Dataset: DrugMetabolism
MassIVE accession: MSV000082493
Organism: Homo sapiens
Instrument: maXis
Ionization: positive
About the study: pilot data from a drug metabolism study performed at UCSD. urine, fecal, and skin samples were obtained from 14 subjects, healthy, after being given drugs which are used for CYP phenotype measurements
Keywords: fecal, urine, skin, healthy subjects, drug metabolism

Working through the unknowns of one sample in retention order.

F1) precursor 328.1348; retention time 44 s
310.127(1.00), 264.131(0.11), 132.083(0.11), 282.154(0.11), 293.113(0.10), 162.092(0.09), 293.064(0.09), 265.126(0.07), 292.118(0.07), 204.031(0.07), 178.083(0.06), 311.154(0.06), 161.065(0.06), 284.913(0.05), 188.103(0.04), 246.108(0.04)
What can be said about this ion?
Tentative formulas, best first: C13H23NNaO7+, score 0.55. If right, neutral C13H23NO7, [M+Na]+. Under C13H23NNaO7+: fragments: 310.127 C13H21NNaO6+, 265.126 C11H21O7+, 188.103 C10H15NNaO+, 178.083 C8H13NNaO2+, 162.092 C10H12NO+. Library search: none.

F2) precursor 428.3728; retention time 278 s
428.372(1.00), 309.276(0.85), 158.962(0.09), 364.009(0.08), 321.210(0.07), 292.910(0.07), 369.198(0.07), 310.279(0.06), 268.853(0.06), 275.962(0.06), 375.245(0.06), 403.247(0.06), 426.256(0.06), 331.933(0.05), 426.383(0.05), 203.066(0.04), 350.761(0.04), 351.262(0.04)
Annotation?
Tentative composition C25H50NO4+. Confidence 0.74.
Fragment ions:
  m/z 309.276 C20H37O2+
  m/z 428.372 precursor

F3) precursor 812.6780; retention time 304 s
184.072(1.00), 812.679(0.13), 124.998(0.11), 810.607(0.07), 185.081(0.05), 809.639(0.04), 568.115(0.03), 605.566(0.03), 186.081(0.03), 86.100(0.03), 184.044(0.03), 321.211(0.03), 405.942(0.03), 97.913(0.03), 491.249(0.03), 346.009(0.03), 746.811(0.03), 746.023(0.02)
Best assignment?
Probably SM 42:3;O2, C47H91N2O6P, as [M+H]+. The selected precursor is its M+1 isotope peak. Confidence 0.82.

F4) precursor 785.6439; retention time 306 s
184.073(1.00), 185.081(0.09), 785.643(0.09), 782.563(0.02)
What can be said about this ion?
Probably SM 40:2;O2, C45H89N2O6P, as [M+H]+. Confidence 0.89.
Fragment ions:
  m/z 184.073 C5H15NO4P+
  m/z 785.643 precursor

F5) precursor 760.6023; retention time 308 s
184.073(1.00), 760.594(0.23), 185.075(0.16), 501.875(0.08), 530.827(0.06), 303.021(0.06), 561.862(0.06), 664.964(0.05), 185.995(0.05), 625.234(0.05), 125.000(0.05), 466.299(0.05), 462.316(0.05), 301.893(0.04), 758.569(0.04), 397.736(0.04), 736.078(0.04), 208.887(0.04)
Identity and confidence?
A weak lead: SM 36:3;O3, C41H79N2O7P, [M+NH4]+. This scan alone may not settle the call. Confidence 0.61.
Fragment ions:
  m/z 125.000 C2H6O4P+
  m/z 185.995 C6H5NO4P+
  m/z 466.299 C21H45N3O6P+
  m/z 760.594 precursor

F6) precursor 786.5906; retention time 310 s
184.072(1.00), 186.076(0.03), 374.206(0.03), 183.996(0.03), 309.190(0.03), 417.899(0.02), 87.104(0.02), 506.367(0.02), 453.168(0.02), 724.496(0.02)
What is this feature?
Tentative composition C44H85NO8P+. Confidence 0.86.
Fragment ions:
  m/z 184.072 C5H15NO4P+

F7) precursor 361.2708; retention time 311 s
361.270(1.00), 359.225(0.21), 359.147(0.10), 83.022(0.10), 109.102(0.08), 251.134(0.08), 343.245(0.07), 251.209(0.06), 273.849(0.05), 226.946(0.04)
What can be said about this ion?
By mass alone: 109.102 C8H13+, 83.022 C3H3N2O+. Formula: undetermined. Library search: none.

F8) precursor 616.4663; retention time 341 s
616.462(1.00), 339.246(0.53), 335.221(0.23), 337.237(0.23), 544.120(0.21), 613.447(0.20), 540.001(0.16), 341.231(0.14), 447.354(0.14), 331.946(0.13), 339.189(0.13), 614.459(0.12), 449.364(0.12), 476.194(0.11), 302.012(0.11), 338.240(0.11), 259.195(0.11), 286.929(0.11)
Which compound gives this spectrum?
Tentative formulas, best first: C34H67NO6P+, score 0.13. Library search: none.

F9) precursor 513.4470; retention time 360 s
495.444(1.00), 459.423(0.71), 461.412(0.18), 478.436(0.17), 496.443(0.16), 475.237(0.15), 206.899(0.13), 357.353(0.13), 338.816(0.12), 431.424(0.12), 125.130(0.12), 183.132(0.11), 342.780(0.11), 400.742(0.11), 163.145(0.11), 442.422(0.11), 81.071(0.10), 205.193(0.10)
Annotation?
Tentative composition C31H61O5+. This scan alone may not settle the call. Confidence 0.88.
Fragment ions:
  m/z 81.071 C6H9+
  m/z 205.193 C15H25+
  m/z 431.424 C30H55O+
  m/z 459.423 C31H55O2+
  m/z 495.444 C31H59O4+

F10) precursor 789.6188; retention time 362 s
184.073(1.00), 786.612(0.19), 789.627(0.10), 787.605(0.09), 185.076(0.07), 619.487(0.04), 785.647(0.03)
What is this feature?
A weak lead: PC 36:1, C44H86NO8P, [M+H]+. The selected precursor is its M+1 isotope peak. Confidence 0.66.

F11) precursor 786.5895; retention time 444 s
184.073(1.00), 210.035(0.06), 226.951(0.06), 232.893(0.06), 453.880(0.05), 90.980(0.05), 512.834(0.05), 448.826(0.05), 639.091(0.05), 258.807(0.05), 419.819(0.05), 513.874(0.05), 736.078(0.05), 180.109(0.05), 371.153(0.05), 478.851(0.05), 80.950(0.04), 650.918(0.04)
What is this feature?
Tentative composition C44H83NO8P+. The selected precursor is its M+2 isotope peak. Confidence 0.59.

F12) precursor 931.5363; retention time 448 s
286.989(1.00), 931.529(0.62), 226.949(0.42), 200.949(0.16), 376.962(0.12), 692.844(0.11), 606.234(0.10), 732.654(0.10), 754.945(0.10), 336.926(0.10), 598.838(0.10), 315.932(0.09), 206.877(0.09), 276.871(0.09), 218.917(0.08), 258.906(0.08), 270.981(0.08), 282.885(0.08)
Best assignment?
Probably PI 40:7, C49H81O13P, as [M+Na]+. This scan alone may not settle the call. Confidence 0.70.
Fragment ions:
  m/z 218.917 CO11P+
  m/z 931.529 precursor
